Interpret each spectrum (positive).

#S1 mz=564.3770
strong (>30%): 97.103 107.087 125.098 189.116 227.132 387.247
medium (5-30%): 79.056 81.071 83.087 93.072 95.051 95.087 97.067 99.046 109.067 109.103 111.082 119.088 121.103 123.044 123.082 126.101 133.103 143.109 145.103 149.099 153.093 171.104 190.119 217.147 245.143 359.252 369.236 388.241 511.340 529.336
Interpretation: Ion formula probably C28H54NO10+. A better scan would help confirm this. Much of the strong signal is not assigned to this ion. Retention time: 4.8 min.

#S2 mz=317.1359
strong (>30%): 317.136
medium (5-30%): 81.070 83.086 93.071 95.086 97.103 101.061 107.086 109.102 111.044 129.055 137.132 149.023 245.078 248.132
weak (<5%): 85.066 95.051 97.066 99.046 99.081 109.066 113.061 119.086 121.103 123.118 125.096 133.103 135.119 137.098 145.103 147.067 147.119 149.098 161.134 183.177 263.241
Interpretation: Ion formula probably C16H22NaO5+. Retention time: 4.8 min.

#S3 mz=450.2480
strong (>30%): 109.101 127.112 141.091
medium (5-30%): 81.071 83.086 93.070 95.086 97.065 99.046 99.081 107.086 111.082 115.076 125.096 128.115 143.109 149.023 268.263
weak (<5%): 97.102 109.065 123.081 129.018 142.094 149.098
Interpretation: Candidate ion formulas, none certain: C24H36NO7+ (79% of fragment height). Under C24H36NO7+: peaks explained: 149.023 C8H5O3+, 141.091 C8H13O2+, 129.018 C5H5O4+, 127.112 C8H15O+, 115.076 C6H11O2+, 109.101 C8H13+, 109.065 C7H9O+, 107.086 C8H11+, 99.081 C6H11O+, 97.102 C7H13+, 97.065 C6H9O+, 95.086 C7H11+, 93.070 C7H9+, 83.086 C6H11+, 81.071 C6H9+. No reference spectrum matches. Retention time: 4.8 min.

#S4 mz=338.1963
strong (>30%): 149.023 [C8H5O3+]
medium (5-30%): 81.070 [C6H9+] 93.070 [C7H9+] 95.050 [C6H7O+] 95.086 [C7H11+] 99.081 [C6H11O+] 105.070 [C8H9+] 107.086 [C8H11+] 109.065 [C7H9O+] 109.102 [C8H13+] 111.081 [C7H11O+] 119.086 [C9H11+] 121.103 123.081 125.098 127.112 [C8H15O+] 133.103 135.117 [C10H15+] 137.096 [C9H13O+] 147.119 149.098 150.029 151.112 [C10H15O+] 167.107 [C10H15O2+] 205.086 [C12H13O3+]
weak (<5%): 79.056 85.066 [C5H9O+] 97.103 99.046 125.061 153.091 [C9H13O2+] 155.109 159.117 [C12H15+] 179.109 209.120 275.205
Interpretation: Ion formula probably C18H28NO5+. This spectrum alone may not be enough to confirm it. Estimated probability 0.61. Retention time: 4.8 min.

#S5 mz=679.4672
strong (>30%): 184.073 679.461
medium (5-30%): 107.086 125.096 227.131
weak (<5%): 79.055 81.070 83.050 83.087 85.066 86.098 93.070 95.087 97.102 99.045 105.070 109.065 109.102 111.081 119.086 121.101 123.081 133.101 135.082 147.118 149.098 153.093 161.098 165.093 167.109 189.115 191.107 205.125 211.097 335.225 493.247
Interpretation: Fragments with one fitting formula: 133.101 C10H13+, 119.086 C9H11+, 111.081 C7H11O+, 109.102 C8H13+, 109.065 C7H9O+, 107.086 C8H11+, 105.070 C8H9+, 97.102 C7H13+, 93.070 C7H9+, 81.070 C6H9+. Candidate ion formulas, none certain: C41H63N2O6+ (87% of fragment height). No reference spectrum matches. Retention time: 4.8 min.

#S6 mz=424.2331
strong (>30%): 109.102 [C8H13+] 127.112 [C8H15O+]
medium (5-30%): 81.070 [C6H9+] 83.086 [C6H11+] 97.065 [C6H9O+] 99.044 [C5H7O2+] 113.060 [C6H9O2+] 115.076 [C6H11O2+] 128.115 149.023 [C8H5O3+]
weak (<5%): 93.070 [C7H9+] 95.086 [C7H11+] 107.086 [C8H11+] 125.096
Interpretation: Ion formula probably C22H34NO7+. Estimated probability 0.68. Retention time: 4.8 min.

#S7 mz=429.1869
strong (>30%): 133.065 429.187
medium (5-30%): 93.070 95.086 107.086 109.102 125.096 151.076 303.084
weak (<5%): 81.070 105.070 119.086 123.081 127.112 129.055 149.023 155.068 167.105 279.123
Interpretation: Candidate ion formulas, none certain: C19H29N2O9+ (92% of fragment height). Under C19H29N2O9+: fragments: 303.084 C11H15N2O8+, 279.123 C15H19O5+, 151.076 C9H11O2+, 149.023 C8H5O3+, 133.065 C9H9O+, 129.055 C6H9O3+, 127.112 C8H15O+, 119.086 C9H11+, 109.102 C8H13+, 107.086 C8H11+, 105.070 C8H9+, 95.086 C7H11+, 93.070 C7H9+, 81.070 C6H9+. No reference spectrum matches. Retention time: 4.8 min.

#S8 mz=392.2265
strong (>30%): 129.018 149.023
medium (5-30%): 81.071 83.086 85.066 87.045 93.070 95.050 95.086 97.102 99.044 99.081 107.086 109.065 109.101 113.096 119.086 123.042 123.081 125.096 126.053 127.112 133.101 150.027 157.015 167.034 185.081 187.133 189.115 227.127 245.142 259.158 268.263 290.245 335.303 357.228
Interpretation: Fragments with one fitting formula: 133.101 C10H13+, 129.018 C5H5O4+, 127.112 C8H15O+, 119.086 C9H11+, 113.096 C7H13O+, 109.101 C8H13+, 109.065 C7H9O+, 107.086 C8H11+, 99.081 C6H11O+, 99.044 C5H7O2+, 97.102 C7H13+, 95.086 C7H11+, 95.050 C6H7O+, 93.070 C7H9+, 87.045 C4H7O2+, 83.086 C6H11+. No formula scored well. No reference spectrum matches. Retention time: 4.9 min.

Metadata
Species named by the depositors: Bike
MS platform: Q Exactive
Preparation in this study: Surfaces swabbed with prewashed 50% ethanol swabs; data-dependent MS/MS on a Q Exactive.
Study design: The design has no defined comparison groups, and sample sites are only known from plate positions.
Material: swab of bike, helmet or lock surface
Extract: 50% ethanol swab
Setting: bike and helmet surfaces
Study: Wide MS Course Human Habitat Group 1
MassIVE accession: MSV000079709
